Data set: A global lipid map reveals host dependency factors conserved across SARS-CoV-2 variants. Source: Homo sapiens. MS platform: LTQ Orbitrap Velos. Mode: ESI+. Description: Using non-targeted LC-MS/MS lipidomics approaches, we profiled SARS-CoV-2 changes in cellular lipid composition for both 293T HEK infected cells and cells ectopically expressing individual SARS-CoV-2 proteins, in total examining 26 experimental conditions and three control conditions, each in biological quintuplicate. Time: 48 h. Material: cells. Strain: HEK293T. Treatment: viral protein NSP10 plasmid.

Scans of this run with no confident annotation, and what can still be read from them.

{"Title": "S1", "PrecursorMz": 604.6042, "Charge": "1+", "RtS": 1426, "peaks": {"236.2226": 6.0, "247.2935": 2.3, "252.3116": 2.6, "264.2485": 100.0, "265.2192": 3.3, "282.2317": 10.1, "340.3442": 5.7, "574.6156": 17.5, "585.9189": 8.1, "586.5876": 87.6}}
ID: Ion formula C40H78NO2+; adduct and structure open. A better scan would help confirm this. Some main peaks are unassigned, so the spectrum may be mixed.

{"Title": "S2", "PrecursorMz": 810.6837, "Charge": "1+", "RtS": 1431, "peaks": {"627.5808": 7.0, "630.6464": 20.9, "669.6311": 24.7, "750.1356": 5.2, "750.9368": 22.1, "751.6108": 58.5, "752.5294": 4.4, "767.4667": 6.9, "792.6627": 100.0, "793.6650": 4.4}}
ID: Tentative composition C48H92NO8+.

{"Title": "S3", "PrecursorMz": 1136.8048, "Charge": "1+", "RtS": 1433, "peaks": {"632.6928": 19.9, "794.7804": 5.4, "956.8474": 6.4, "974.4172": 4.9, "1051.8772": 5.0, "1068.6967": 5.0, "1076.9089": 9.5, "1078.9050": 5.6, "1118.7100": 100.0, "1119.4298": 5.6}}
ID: Tentative composition C60H114NO18+. A better scan would help confirm this. Some main peaks are unassigned, so the spectrum may be mixed.

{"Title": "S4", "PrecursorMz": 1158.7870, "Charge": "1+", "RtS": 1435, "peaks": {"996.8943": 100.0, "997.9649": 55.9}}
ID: Tentative composition C60H113NNaO18+. This ion alone may not settle the call.

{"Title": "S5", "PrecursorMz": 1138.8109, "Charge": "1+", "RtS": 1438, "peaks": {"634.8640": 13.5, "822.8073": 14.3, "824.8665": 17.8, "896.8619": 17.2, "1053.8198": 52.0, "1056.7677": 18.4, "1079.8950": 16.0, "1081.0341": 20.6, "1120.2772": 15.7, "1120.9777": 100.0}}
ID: Tentative composition C60H114NO18+. The selected precursor is its M+2 isotope peak.

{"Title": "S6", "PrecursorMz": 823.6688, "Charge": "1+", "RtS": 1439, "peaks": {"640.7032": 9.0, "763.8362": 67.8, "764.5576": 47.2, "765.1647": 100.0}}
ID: Ion formula C46H93N2NaO6P+; adduct and structure open. A better scan would help confirm this. Some main peaks are unassigned, so the spectrum may be mixed.

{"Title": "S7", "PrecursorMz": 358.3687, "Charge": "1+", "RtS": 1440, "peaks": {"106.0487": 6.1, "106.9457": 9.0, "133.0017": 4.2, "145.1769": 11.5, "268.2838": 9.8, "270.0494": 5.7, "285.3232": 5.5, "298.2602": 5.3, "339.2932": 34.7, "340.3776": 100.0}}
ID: Tentative composition C22H48NO2+. Some main peaks are unassigned, so the spectrum may be mixed.

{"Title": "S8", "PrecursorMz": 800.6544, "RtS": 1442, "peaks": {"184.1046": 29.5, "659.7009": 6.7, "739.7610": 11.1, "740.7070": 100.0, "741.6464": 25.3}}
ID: Tentative composition C46H91NO7P+. A better scan would help confirm this. Some main peaks are unassigned, so the spectrum may be mixed.

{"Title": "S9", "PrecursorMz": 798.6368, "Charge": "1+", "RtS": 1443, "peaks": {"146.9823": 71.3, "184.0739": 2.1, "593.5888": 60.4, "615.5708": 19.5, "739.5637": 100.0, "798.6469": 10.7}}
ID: Probably PC O-36:0, C44H90NO7P, as [M+Na]+. Confidence 0.76.
Peak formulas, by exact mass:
739.5637 = C41H81NaO7P+
593.5888 = C39H77O3+
146.9823 = C2H5NaO4P+

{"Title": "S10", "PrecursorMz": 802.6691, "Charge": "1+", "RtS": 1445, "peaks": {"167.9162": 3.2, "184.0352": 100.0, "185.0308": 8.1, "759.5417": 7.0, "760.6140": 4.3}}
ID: Tentative composition C46H93NO7P+. A better scan would help confirm this.

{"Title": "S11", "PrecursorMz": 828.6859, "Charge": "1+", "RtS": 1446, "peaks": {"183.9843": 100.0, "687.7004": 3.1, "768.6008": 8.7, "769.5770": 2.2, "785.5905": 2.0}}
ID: Tentative composition C48H95NO7P+. A better scan would help confirm this. Some main peaks are unassigned, so the spectrum may be mixed.

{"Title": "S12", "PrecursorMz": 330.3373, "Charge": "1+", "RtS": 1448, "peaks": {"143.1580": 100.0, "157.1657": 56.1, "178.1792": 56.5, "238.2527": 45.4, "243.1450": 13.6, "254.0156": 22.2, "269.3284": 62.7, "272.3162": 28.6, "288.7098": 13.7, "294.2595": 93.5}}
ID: Tentative composition C20H44NO2+. Some main peaks are unassigned, so the spectrum may be mixed.

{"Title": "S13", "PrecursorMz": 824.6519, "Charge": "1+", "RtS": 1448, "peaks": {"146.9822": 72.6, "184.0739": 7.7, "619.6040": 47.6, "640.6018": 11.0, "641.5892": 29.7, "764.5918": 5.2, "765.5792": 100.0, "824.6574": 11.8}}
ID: Tentative composition C46H92NNaO7P+. Likely class: Glycerophospholipids. Confidence 0.64.
Peak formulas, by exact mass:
824.6574 = C46H92NNaO7P+ precursor
765.5792 = C43H83NaO7P+
641.5892 = C43H77O3+
640.6018 = C41H79NNaO2+
619.6040 = C41H79O3+
146.9822 = C2H5NaO4P+

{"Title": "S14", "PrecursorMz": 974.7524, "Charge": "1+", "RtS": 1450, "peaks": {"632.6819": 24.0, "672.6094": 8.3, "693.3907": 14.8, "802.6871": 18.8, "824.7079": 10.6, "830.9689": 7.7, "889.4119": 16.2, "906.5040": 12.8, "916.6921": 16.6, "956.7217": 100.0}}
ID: Tentative composition C54H104NO13+. A better scan would help confirm this.

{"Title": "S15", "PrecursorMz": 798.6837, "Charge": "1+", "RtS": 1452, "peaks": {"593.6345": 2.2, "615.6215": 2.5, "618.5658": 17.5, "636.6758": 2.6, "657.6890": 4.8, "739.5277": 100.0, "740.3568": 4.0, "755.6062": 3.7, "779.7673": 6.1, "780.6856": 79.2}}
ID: Tentative composition C47H92NO8+. A better scan would help confirm this. Some main peaks are unassigned, so the spectrum may be mixed.

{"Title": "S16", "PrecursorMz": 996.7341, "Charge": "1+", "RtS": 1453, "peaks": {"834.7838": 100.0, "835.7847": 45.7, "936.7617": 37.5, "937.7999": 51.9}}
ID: Tentative composition C54H103NNaO13+. A better scan would help confirm this.

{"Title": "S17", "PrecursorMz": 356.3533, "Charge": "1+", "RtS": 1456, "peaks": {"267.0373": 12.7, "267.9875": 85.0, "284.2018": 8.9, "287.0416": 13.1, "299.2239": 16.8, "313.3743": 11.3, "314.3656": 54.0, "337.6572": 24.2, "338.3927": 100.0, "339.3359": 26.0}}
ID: Tentative composition C22H46NO2+. Some main peaks are unassigned, so the spectrum may be mixed.

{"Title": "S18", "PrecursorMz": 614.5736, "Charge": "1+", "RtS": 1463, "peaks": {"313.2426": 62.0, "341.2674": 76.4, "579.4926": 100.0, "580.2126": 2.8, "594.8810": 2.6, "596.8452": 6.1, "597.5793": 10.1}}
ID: Tentative composition C37H76NO5+. A better scan would help confirm this. Some main peaks are unassigned, so the spectrum may be mixed.

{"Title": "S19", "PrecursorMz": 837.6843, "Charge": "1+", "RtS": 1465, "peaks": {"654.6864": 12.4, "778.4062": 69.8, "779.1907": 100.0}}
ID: Ion formula C47H95N2NaO6P+; adduct and structure open. A better scan would help confirm this. Some main peaks are unassigned, so the spectrum may be mixed.

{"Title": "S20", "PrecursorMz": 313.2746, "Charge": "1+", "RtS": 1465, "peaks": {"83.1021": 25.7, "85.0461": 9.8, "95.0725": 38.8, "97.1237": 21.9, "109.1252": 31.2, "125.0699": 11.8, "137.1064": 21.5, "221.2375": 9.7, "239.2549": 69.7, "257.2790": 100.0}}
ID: Tentative composition C19H37O3+. A better scan would help confirm this. Some main peaks are unassigned, so the spectrum may be mixed.

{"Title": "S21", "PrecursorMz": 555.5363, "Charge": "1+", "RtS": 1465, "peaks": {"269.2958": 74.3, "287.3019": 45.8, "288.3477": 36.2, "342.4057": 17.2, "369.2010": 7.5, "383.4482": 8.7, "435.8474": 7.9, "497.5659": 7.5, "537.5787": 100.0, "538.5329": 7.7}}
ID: Tentative composition C35H71O4+. This ion alone may not settle the call. Some main peaks are unassigned, so the spectrum may be mixed.

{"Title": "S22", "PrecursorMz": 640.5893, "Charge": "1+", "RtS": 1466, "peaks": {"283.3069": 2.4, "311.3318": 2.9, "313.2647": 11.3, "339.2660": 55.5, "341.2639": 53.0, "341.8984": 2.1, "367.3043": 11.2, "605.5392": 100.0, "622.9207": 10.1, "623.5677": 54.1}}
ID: Tentative composition C39H78NO5+.

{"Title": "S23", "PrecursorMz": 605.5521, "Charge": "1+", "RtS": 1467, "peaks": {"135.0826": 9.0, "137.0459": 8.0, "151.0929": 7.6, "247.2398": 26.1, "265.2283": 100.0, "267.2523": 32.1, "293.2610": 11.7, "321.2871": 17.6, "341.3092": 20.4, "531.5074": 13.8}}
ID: Tentative composition C39H73O4+. A better scan would help confirm this. Some main peaks are unassigned, so the spectrum may be mixed.

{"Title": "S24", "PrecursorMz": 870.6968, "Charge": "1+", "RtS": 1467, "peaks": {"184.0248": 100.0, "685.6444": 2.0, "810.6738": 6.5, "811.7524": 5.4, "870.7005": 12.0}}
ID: A weak lead: PC 42:2, C50H96NO8P, [M+H]+. A better scan would help confirm this. Confidence 0.69.
Peak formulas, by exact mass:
870.7005 = C50H97NO8P+ precursor
810.6738 = C48H93NO6P+
184.0248 = C7H6NO5+

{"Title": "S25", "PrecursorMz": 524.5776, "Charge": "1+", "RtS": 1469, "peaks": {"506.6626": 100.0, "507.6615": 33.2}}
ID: Tentative composition C35H74NO+. A better scan would help confirm this.

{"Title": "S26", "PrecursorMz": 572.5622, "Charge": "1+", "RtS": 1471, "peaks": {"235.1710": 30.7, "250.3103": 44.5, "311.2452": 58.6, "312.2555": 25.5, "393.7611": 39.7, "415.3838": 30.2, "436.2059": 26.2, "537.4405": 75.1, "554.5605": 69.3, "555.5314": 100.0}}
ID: Tentative composition C35H74NO4+.

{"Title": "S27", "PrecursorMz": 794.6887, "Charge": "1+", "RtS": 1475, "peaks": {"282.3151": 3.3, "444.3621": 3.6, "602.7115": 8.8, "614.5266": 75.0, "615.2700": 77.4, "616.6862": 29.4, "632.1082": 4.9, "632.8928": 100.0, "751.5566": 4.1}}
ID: Ion formula C48H92NO7+; adduct and structure open. A better scan would help confirm this. Some main peaks are unassigned, so the spectrum may be mixed.

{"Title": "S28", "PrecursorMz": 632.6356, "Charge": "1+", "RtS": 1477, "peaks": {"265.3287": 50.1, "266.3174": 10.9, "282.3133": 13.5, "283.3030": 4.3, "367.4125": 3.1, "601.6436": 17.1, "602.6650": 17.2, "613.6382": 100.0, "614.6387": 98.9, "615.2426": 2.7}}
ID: Tentative composition C42H82NO2+. A better scan would help confirm this. Some main peaks are unassigned, so the spectrum may be mixed.

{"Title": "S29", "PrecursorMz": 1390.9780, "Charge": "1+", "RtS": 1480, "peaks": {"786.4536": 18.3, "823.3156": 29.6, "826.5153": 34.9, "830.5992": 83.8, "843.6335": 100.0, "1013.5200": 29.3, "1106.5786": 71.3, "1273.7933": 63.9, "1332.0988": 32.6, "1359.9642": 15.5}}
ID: Tentative composition C75H142NO17P2+. A better scan would help confirm this.

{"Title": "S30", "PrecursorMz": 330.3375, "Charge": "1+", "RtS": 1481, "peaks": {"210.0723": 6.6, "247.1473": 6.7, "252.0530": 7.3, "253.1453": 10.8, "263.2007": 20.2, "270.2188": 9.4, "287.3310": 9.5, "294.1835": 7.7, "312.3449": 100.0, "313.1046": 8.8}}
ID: Tentative composition C20H44NO2+. Some main peaks are unassigned, so the spectrum may be mixed.
